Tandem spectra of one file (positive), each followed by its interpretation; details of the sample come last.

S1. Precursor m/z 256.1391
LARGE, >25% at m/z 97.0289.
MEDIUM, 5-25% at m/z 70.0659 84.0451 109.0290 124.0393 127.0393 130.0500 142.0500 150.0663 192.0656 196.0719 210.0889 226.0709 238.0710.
Low-mass fragments fit 150.0663 C7H8N3O+, 109.0290 C6H5O2+, 84.0451 C4H6NO+. No formula scored well. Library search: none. Retention time: 0.3 min.

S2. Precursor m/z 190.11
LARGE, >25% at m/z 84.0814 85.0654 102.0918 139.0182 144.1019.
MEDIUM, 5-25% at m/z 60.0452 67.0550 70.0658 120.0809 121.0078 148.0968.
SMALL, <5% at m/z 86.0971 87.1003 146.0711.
Low-mass fragments fit 120.0809 C8H10N+, 84.0814 C5H10N+. Often a marker: 120.0809 (phenylalanine immonium), 84.0814 (lysine or pipecolate immonium); isomers are possible. No formula scored well. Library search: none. Retention time: 0.5 min.

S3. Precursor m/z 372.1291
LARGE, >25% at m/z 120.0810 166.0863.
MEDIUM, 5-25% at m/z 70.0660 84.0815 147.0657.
Low-mass fragments fit 147.0657 C6H11O4+, 120.0810 C8H10N+, 84.0815 C5H10N+. Often a marker: 120.0810 (phenylalanine immonium); isomers are possible. No formula scored well. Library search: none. Retention time: 0.5 min.

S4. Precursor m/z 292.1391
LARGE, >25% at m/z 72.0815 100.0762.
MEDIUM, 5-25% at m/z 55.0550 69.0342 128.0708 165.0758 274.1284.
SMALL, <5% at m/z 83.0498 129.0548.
Low-mass fragments fit 128.0708 C6H10NO2+, 100.0762 C5H10NO+. No formula scored well. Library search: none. Retention time: 0.7 min.

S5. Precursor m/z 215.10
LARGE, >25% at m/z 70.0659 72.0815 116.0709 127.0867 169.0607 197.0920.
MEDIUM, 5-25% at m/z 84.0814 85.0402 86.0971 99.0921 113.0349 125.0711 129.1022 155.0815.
Low-mass fragments fit 169.0607 C7H9N2O3+, 129.1022 C6H13N2O+, 116.0709 C5H10NO2+, 99.0921 C5H11N2+, 86.0971 C5H12N+, 84.0814 C5H10N+. Often a marker: 86.0971 (leucine or isoleucine immonium); isomers are possible. No formula scored well. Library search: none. Retention time: 0.8 min.

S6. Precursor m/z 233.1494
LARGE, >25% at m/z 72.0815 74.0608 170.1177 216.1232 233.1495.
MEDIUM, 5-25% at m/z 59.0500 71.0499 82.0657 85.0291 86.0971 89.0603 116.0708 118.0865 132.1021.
Low-mass fragments fit 170.1177 C9H16NO2+, 132.1021 C6H14NO2+, 118.0865 C5H12NO2+, 116.0708 C5H10NO2+, 89.0603 C4H9O2+, 86.0971 C5H12N+, 82.0657 C5H8N+. No formula scored well. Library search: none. Retention time: 0.8 min.

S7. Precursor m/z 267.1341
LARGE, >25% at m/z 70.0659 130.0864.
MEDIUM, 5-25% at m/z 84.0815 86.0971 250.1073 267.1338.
Low-mass fragments fit 130.0864 C6H12NO2+, 86.0971 C5H12N+. No formula scored well. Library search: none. Retention time: 0.8 min.

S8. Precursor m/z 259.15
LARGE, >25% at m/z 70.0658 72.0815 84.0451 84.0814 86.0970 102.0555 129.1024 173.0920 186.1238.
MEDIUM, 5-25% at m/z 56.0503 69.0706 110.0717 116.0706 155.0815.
Low-mass fragments fit 110.0717 C5H8N3+, 86.0970 C5H12N+, 84.0814 C5H10N+. Often a marker: 86.0970 (leucine or isoleucine immonium), 84.0814 (lysine or pipecolate immonium); isomers are possible. No formula scored well. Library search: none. Retention time: 0.9 min.

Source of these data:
Species: Penicillium viridicatum
Acquired on: Q Exactive Plus
Preparation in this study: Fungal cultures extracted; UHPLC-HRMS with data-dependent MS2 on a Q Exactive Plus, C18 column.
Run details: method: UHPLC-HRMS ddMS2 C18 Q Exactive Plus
Data set: environmental fungi dataset 01
